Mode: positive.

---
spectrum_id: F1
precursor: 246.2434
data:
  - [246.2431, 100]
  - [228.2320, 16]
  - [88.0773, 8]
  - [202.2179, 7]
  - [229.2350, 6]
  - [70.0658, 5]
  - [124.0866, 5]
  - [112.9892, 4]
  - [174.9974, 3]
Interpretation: Composition C14H32NO2+; not identified further. A better scan would help confirm this. Elutes at 303 s.

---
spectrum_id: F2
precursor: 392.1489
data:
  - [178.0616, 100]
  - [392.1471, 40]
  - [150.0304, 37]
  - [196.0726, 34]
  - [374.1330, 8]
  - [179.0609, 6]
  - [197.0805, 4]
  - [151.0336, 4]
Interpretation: Formula candidates: C15H26N3O7S+ 0.33. Elutes at 248 s.

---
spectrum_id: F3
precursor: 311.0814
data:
  - [156.0766, 100, "C6H10N3O2+ from *Nc1cc(OC)nc(OC)n1"]
  - [156.0113, 41, "C6H6NO2S+ from *S(=O)(=O)c1ccc(N)cc1"]
  - [108.0445, 39, "C6H6NO+"]
  - [311.0806, 18, "C12H15N4O4S+ (precursor)"]
  - [92.0496, 16, "C6H6N+ from *c1ccc(N)cc1"]
  - [245.1030, 14, "C12H13N4O2+ (loss of H2O2S)"]
  - [154.0619, 11, "C6H8N3O2+ from *Nc1cc(OC)nc(OC)n1"]
  - [218.0234, 8, "C6H8N3O4S+ from *S(=O)(=O)Nc1cc(OC)nc(OC)n1"]
  - [157.0797, 7]
  - [173.0590, 6]
  - [230.0800, 6]
  - [155.0686, 4]
  - [127.0501, 4]
  - [157.0149, 3]
Interpretation: [M+H]+ of C12H14N4O4S, probably Sulfadimethoxine, COc1cc(NS(=O)(=O)c2ccc(N)cc2)nc(OC)n1. Class: Benzene and substituted derivatives. Elutes at 262 s.
Structure candidates for C12H14N4O4S [M+H]+, most likely first: Sulfadimethoxine, COc1cc(NS(=O)(=O)c2ccc(N)cc2)nc(OC)n1, p=0.79 | sulphamoprine, COc1cc(OC)nc(NS(=O)(=O)c2ccc(N)cc2)n1, p=0.09 | Sulfadoxine, COc1ncnc(NS(=O)(=O)c2ccc(N)cc2)c1OC, p=0.05 | something else, p=0.07

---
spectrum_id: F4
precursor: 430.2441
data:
  - [216.1231, 100, "C10H18NO4+"]
  - [159.0658, 44, "C7H11O4+ from *CCOC(=O)CCC(=O)OC"]
  - [115.0396, 15, "C5H7O3+ from *C(=O)CCC(=O)OC"]
  - [217.1269, 13]
  - [123.1146, 10]
  - [430.2452, 9, "C21H36NO8+ (precursor)"]
  - [99.0443, 9, "C5H7O2+"]
  - [84.0804, 7, "C5H10N+ tetrahydropyridinium (piperidine type)"]
  - [242.1392, 6, "C12H20NO4+"]
  - [81.0708, 5, "C6H9+"]
  - [160.0674, 4]
  - [305.8907, 4]
Interpretation: [M+H]+ of C21H35NO8, probably COC(=O)CCC(=O)OCCN1C(C)(C)CC(OC(=O)CCC(=O)OC)CC1(C)C. Class: Carboxylic acids and derivatives. Elutes at 238 s.
Structure candidates for C21H35NO8 [M+H]+, most likely first: COC(=O)CCC(=O)OCCN1C(C)(C)CC(OC(=O)CCC(=O)OC)CC1(C)C, p=0.78 | something else, p=0.22

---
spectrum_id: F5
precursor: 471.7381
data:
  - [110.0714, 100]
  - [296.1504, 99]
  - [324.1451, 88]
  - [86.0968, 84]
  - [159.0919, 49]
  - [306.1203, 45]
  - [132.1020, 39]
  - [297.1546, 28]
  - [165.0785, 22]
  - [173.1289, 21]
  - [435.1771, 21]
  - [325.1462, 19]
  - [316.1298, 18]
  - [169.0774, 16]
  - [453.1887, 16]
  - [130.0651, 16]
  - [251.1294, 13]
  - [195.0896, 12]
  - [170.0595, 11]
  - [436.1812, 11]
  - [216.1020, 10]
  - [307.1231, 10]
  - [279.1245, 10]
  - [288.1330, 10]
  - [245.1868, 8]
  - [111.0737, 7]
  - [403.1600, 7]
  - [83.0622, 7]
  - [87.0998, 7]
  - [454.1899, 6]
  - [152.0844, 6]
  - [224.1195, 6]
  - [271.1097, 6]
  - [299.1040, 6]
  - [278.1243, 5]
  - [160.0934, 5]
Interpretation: By mass alone: 173.1289 C8H17N2O2+, 159.0919 C10H11N2+, 132.1020 C6H14NO2+, 130.0651 C9H8N+, 110.0714 C5H8N3+, 86.0968 C5H12N+. Often a marker: 159.0919 (tryptophan immonium), 130.0651 (indole methylene), 110.0714 (histidine immonium); isomers are possible. Elutes at 238 s.

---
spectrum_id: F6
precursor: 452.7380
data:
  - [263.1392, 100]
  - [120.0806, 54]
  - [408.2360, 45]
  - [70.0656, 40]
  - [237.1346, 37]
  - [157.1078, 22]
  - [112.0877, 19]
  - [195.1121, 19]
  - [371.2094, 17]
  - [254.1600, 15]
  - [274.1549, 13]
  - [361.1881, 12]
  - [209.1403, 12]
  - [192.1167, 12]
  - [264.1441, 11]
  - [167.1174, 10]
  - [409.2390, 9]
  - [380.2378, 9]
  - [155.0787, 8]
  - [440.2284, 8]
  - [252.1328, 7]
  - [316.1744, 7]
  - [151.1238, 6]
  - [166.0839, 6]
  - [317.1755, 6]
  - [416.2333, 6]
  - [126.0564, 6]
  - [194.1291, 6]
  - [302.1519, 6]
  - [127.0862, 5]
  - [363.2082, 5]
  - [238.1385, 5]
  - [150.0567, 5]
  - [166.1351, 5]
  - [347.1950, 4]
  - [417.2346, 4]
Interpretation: By mass alone: 120.0806 C8H10N+, 70.0656 C4H8N+. Often a marker: 120.0806 (phenylalanine immonium), 70.0656 (proline immonium); isomers are possible. Elutes at 238 s.

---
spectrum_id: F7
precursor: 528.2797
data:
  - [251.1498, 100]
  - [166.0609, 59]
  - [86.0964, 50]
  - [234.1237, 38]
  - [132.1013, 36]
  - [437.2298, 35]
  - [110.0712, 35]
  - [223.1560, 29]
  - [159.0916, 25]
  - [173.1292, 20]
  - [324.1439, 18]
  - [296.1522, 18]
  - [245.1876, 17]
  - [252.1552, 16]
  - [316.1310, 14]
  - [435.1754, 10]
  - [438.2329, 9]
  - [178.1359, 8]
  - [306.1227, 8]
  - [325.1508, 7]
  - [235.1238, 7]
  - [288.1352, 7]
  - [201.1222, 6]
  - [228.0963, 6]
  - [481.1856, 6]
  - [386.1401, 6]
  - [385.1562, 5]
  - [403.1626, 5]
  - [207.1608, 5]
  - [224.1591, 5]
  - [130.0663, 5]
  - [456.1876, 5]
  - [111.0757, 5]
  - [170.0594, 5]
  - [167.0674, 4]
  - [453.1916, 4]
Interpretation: By mass alone: 159.0916 C10H11N2+, 110.0712 C5H8N3+, 86.0964 C5H12N+. Often a marker: 159.0916 (tryptophan immonium), 110.0712 (histidine immonium), 86.0964 (leucine or isoleucine immonium); isomers are possible. Elutes at 253 s.

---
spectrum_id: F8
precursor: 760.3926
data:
  - [445.2294, 100, "C19H33N4O8+"]
  - [340.1874, 43]
  - [211.1441, 35, "C11H19N2O2+"]
  - [183.1497, 29, "C10H19N2O+"]
  - [446.2341, 22]
  - [245.1326, 18]
  - [516.2615, 17]
  - [217.1389, 14]
  - [316.1674, 14]
  - [411.2262, 13]
  - [169.0964, 12, "C8H13N2O2+"]
  - [760.3961, 11, "C33H58N7O11S+ (precursor)"]
  - [282.1827, 10]
  - [235.0933, 10]
  - [217.0838, 10, "C9H9N6O+"]
  - [655.3456, 8, "C33H47N6O8+"]
  - [517.2689, 8]
  - [413.2253, 6]
  - [348.1812, 6]
  - [243.1323, 5]
  - [254.1889, 5]
  - [383.2271, 4]
  - [212.1468, 4]
  - [341.1943, 4]
  - [428.2194, 4]
  - [447.2345, 4]
  - [526.3092, 4]
  - [298.1571, 4]
  - [427.2241, 4]
  - [311.1687, 4]
  - [140.0639, 3]
  - [498.3127, 3]
  - [627.3696, 3]
  - [317.1783, 3]
  - [622.0358, 3]
  - [310.1751, 3]
Interpretation: Ion C33H58N7O11S+, likely [M+H]+ of C33H57N7O11S; structure open. Class: Polypeptides. Elutes at 233 s.

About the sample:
Organism: Homo sapiens
Acquired on: maXis
This injection: material: blood plasma; mdd onset: Before HIV; clinical group: HIV+, Current MDD
Data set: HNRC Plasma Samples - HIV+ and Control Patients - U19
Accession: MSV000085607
